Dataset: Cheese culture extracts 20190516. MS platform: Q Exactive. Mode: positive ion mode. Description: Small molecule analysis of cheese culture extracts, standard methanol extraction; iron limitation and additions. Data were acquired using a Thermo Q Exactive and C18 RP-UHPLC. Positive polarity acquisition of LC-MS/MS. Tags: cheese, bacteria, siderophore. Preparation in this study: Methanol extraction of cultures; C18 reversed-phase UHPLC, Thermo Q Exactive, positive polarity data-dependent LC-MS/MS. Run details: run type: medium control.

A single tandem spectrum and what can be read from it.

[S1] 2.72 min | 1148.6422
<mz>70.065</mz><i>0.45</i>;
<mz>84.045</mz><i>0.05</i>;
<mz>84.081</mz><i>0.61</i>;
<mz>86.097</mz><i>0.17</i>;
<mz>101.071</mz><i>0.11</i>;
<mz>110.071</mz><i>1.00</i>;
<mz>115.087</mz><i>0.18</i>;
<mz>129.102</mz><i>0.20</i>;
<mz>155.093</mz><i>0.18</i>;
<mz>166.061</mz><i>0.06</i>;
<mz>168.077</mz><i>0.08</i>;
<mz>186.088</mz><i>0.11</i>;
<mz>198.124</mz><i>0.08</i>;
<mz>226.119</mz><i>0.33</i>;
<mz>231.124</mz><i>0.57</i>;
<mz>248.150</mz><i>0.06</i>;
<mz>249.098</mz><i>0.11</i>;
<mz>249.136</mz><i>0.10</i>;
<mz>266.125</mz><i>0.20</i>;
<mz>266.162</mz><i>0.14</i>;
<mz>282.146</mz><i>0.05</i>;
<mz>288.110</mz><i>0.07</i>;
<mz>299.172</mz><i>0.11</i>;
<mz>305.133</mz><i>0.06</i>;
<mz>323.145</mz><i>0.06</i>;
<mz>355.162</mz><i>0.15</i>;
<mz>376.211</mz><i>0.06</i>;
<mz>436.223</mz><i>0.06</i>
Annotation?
Small ions: 168.077 C7H10N3O2+, 155.093 C6H11N4O+, 129.102 C6H13N2O+, 115.087 C5H11N2O+, 110.071 C5H8N3+, 101.071 C4H9N2O+, 86.097 C5H12N+, 84.081 C5H10N+, 70.065 C4H8N+.
